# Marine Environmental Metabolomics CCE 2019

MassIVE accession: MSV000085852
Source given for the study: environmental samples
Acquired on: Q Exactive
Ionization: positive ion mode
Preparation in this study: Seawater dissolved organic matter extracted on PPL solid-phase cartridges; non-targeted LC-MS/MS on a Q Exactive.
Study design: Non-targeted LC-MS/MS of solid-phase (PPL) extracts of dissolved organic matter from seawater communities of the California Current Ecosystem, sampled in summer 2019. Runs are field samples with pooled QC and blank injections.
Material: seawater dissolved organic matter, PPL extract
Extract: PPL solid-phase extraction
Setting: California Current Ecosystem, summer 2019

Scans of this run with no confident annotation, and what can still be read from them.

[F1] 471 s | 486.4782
strong (>30%): 486.478 [C32H60N3+ (precursor)] 276.269 [C19H34N+] 81.071 [C6H9+]
medium (5-30%): 265.264 [C17H33N2+] 211.217 [C13H27N2+] 137.133 [C10H17+] 129.139 [C7H17N2+] 121.101 [C9H13+] 112.112 [C7H14N+] 109.102 [C8H13+] 107.086 [C8H11+] 95.086 [C7H11+] 93.070 [C7H9+] 84.081 [C5H10N+] 79.055 [C6H7+] 75.092 [C3H11N2+]
weak (<5%): 149.133 [C11H17+]
-> Ion C32H60N3+, likely [M+H]+ of C32H59N3; structure open.
Chance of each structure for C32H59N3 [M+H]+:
CC(C)=CCCC(C)=CCCC(C)=CCNCCCCNCCCNCC=C(C)CCC=C(C)C (in silico), p=0.07
CC(C)=CCCC(C)=CCCC(C)=CCNCCCCN(CC=C(C)CCC=C(C)C)CCCN (in silico), p=0.03
something else, p=0.90

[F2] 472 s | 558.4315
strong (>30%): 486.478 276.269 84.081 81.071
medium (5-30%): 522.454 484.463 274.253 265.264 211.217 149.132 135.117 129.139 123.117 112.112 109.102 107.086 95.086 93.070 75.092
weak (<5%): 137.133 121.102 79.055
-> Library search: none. No confident formula. Fragments with one fitting formula: 149.132 C11H17+, 135.117 C10H15+, 129.139 C7H17N2+, 123.117 C9H15+, 112.112 C7H14N+, 109.102 C8H13+, 107.086 C8H11+, 95.086 C7H11+, 93.070 C7H9+, 84.081 C5H10N+, 81.071 C6H9+, 75.092 C3H11N2+. Possible markers: 84.081 (lysine or pipecolate immonium).

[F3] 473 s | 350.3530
strong (>30%): 350.353 [C22H44N3+ (precursor)] 332.738 112.112 [C7H14N+] 84.081 [C5H10N+] 81.071 [C6H9+]
medium (5-30%): 341.743 333.170 315.159 288.214 287.165 279.279 279.209 276.269 [C19H34N+] 214.228 [C12H28N3+] 211.217 [C13H27N2+] 149.060 143.154 [C8H19N2+] 140.143 [C9H18N+] 135.117 [C10H15+] 129.139 [C7H17N2+] 126.128 [C8H16N+] 109.102 [C8H13+] 107.086 [C8H11+] 95.086 [C7H11+] 93.070 [C7H9+] 82.075 79.055 [C6H7+] 75.093
-> Ion C22H44N3+, likely [M+H]+ of C22H43N3; structure open.

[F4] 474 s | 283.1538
strong (>30%): 223.133 [C13H19O3+] 181.122 [C11H17O2+] 149.060 [C9H9O2+] 125.096 [C8H13O+] 107.086 [C8H11+]
medium (5-30%): 205.122 [C13H17O2+] 187.112 [C13H15O+] 165.091 [C10H13O2+] 145.101 [C11H13+] 141.055 [C7H9O3+] 139.112 [C9H15O+] 139.075 [C8H11O2+] 85.029 [C4H5O2+] 83.086 [C6H11+] 81.070 [C6H9+]
weak (<5%): 121.101 [C9H13+] 83.050 [C5H7O+]
-> Ion C15H23O5+, likely [M+H]+ of C15H22O5; structure open.

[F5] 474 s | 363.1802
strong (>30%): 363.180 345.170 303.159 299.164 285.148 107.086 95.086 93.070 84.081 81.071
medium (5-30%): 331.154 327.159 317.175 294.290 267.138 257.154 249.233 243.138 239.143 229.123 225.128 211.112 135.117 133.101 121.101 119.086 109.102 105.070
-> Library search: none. No confident formula. Losses from the precursor: H2O to 345.170, CH2O2 to 317.175, C2H4O2 to 303.159, CH2O2 + H2O to 299.164. Fragments with one fitting formula: 135.117 C10H15+, 133.101 C10H13+, 121.101 C9H13+, 119.086 C9H11+, 109.102 C8H13+, 107.086 C8H11+, 105.070 C8H9+, 95.086 C7H11+, 93.070 C7H9+, 84.081 C5H10N+, 81.071 C6H9+. Possible markers: 84.081 (lysine or pipecolate immonium).

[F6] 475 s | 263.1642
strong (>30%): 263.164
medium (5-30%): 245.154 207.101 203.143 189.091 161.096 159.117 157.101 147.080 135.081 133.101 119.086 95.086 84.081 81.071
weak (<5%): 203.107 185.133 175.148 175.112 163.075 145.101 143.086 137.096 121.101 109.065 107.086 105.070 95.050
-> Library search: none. No confident formula. Losses from the precursor: H2O to 245.154, C4H8 to 207.101, C2H4O2 to 203.143. Fragments with one fitting formula: 159.117 C12H15+, 157.101 C12H13+, 145.101 C11H13+, 143.086 C11H11+, 133.101 C10H13+, 121.101 C9H13+, 119.086 C9H11+, 109.065 C7H9O+, 107.086 C8H11+, 105.070 C8H9+, 95.086 C7H11+, 95.050 C6H7O+, 84.081 C5H10N+, 81.071 C6H9+. Possible markers: 84.081 (lysine or pipecolate immonium).

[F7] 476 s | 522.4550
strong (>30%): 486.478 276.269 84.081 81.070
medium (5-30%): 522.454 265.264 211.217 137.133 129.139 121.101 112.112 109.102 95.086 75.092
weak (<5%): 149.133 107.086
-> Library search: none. No confident formula. Fragments with one fitting formula: 137.133 C10H17+, 129.139 C7H17N2+, 121.101 C9H13+, 112.112 C7H14N+, 109.102 C8H13+, 95.086 C7H11+, 84.081 C5H10N+, 81.070 C6H9+, 75.092 C3H11N2+. Possible markers: 84.081 (lysine or pipecolate immonium).

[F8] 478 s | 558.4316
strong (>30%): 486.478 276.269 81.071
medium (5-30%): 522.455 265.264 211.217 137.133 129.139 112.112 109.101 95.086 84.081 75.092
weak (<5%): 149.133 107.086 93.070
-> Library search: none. No confident formula. Fragments with one fitting formula: 137.133 C10H17+, 129.139 C7H17N2+, 112.112 C7H14N+, 109.101 C8H13+, 95.086 C7H11+, 84.081 C5H10N+, 81.071 C6H9+, 75.092 C3H11N2+. Possible markers: 84.081 (lysine or pipecolate immonium).

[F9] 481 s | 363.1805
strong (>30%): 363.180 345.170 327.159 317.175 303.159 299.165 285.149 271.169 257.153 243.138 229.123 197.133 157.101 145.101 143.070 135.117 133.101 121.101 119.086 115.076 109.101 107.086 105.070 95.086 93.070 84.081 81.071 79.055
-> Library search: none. No confident formula. Losses from the precursor: H2O to 345.170, C2H4O2 to 303.159, CH2O2 + H2O to 299.165. Fragments with one fitting formula: 157.101 C12H13+, 145.101 C11H13+, 135.117 C10H15+, 133.101 C10H13+, 121.101 C9H13+, 119.086 C9H11+, 115.076 C6H11O2+, 109.101 C8H13+, 107.086 C8H11+, 105.070 C8H9+, 95.086 C7H11+, 93.070 C7H9+, 84.081 C5H10N+, 81.071 C6H9+, 79.055 C6H7+. Possible markers: 84.081 (lysine or pipecolate immonium).

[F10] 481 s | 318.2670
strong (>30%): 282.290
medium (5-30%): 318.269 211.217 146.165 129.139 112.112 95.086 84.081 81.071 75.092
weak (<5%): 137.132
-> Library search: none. No confident formula. Losses from the precursor: HCl to 282.290. Fragments with one fitting formula: 146.165 C7H20N3+, 129.139 C7H17N2+, 112.112 C7H14N+, 95.086 C7H11+, 84.081 C5H10N+, 81.071 C6H9+, 75.092 C3H11N2+.

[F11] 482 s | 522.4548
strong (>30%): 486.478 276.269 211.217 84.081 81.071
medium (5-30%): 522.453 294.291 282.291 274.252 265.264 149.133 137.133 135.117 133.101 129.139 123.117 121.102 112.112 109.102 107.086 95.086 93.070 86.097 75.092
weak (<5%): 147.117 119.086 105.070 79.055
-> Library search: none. No confident formula. Losses from the precursor: HCl to 486.478. Fragments with one fitting formula: 149.133 C11H17+, 137.133 C10H17+, 133.101 C10H13+, 129.139 C7H17N2+, 123.117 C9H15+, 121.102 C9H13+, 112.112 C7H14N+, 109.102 C8H13+, 107.086 C8H11+, 95.086 C7H11+, 93.070 C7H9+, 86.097 C5H12N+, 84.081 C5H10N+, 81.071 C6H9+, 75.092 C3H11N2+. Possible markers: 84.081 (lysine or pipecolate immonium).

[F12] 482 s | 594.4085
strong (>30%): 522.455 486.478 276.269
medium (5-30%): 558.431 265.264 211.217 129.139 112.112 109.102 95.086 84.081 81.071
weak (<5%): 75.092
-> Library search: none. No confident formula. Fragments with one fitting formula: 129.139 C7H17N2+, 112.112 C7H14N+, 109.102 C8H13+, 95.086 C7H11+, 84.081 C5H10N+, 81.071 C6H9+.

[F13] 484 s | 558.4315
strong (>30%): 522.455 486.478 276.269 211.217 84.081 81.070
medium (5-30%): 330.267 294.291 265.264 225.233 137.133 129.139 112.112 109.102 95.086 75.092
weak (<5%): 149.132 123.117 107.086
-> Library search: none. No confident formula. Fragments with one fitting formula: 137.133 C10H17+, 129.139 C7H17N2+, 112.112 C7H14N+, 109.102 C8H13+, 95.086 C7H11+, 84.081 C5H10N+, 81.070 C6H9+, 75.092 C3H11N2+. Possible markers: 84.081 (lysine or pipecolate immonium).

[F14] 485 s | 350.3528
strong (>30%): 350.353 [C22H44N3+ (precursor)] 84.081 [C5H10N+]
medium (5-30%): 333.169 332.737 315.159 279.279 [C18H35N2+] 276.268 265.264 [C17H33N2+] 214.228 [C12H28N3+] 211.217 [C13H27N2+] 143.154 [C8H19N2+] 140.143 [C9H18N+] 129.139 [C7H17N2+] 126.128 [C8H16N+] 112.112 [C7H14N+] 95.086 [C7H11+] 81.070 [C6H9+] 75.092 [C3H11N2+]
weak (<5%): 287.164 269.154
-> [M+H]+ of C22H43N3; a weak lead is CC(C)=CCCC(C)=CCCC(C)=CCNCCCNCCCCN or something close to it.

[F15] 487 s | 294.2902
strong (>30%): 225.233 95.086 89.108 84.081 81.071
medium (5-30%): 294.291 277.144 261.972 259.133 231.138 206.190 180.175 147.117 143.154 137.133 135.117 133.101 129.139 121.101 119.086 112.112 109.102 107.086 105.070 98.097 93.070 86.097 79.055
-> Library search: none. Formula candidates: C18H36N3+ (score 0.53, explains 92%). The first would be C18H35N3 as [M+H]+. Under C18H36N3+: fragment formulas: 225.233 C14H29N2+, 206.190 C14H24N+, 180.175 C12H22N+, 147.117 C11H15+, 143.154 C8H19N2+, 137.133 C10H17+, 135.117 C10H15+, 133.101 C10H13+, 129.139 C7H17N2+, 121.101 C9H13+, 119.086 C9H11+, 112.112 C7H14N+, 109.102 C8H13+, 107.086 C8H11+, 105.070 C8H9+, 98.097 C6H12N+, 95.086 C7H11+, 93.070 C7H9+, 89.108 C4H13N2+, 86.097 C5H12N+, 84.081 C5H10N+, 81.071 C6H9+, 79.055 C6H7+.

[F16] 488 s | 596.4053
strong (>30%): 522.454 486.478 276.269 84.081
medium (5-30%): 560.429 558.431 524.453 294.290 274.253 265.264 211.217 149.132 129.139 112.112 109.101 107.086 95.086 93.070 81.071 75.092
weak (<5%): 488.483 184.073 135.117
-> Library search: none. No confident formula. Losses from the precursor: HCl to 560.429. Fragments with one fitting formula: 149.132 C11H17+, 129.139 C7H17N2+, 112.112 C7H14N+, 109.101 C8H13+, 107.086 C8H11+, 95.086 C7H11+, 93.070 C7H9+, 84.081 C5H10N+, 81.071 C6H9+, 75.092 C3H11N2+. Possible markers: 84.081 (lysine or pipecolate immonium).

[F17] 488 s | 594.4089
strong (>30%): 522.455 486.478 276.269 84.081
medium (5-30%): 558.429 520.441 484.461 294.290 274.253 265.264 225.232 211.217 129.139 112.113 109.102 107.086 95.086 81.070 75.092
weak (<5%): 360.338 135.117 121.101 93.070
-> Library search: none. No confident formula. Fragments with one fitting formula: 129.139 C7H17N2+, 112.113 C7H14N+, 109.102 C8H13+, 107.086 C8H11+, 95.086 C7H11+, 84.081 C5H10N+, 81.070 C6H9+, 75.092 C3H11N2+. Possible markers: 84.081 (lysine or pipecolate immonium).

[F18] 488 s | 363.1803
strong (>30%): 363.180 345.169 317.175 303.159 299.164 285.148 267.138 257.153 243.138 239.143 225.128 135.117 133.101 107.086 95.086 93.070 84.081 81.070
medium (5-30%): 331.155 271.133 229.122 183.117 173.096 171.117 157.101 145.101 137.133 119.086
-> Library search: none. No confident formula. Losses from the precursor: CH4O to 331.155, C2H4O2 to 303.159, CH2O2 + H2O to 299.164, C6H12O6 to 183.117. Fragments with one fitting formula: 157.101 C12H13+, 145.101 C11H13+, 137.133 C10H17+, 135.117 C10H15+, 133.101 C10H13+, 119.086 C9H11+, 107.086 C8H11+, 95.086 C7H11+, 93.070 C7H9+, 84.081 C5H10N+, 81.070 C6H9+. Possible markers: 84.081 (lysine or pipecolate immonium).

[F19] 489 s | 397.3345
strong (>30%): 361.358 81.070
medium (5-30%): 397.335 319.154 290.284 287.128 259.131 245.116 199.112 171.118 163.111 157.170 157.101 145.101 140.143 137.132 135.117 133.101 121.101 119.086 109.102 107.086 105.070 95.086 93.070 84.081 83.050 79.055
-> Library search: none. No confident formula. Fragments with one fitting formula: 171.118 C13H15+, 157.170 C9H21N2+, 145.101 C11H13+, 140.143 C9H18N+, 137.132 C10H17+, 135.117 C10H15+, 133.101 C10H13+, 121.101 C9H13+, 119.086 C9H11+, 109.102 C8H13+, 107.086 C8H11+, 105.070 C8H9+, 95.086 C7H11+, 93.070 C7H9+, 84.081 C5H10N+, 83.050 C5H7O+, 81.070 C6H9+, 79.055 C6H7+. Possible markers: 84.081 (lysine or pipecolate immonium).
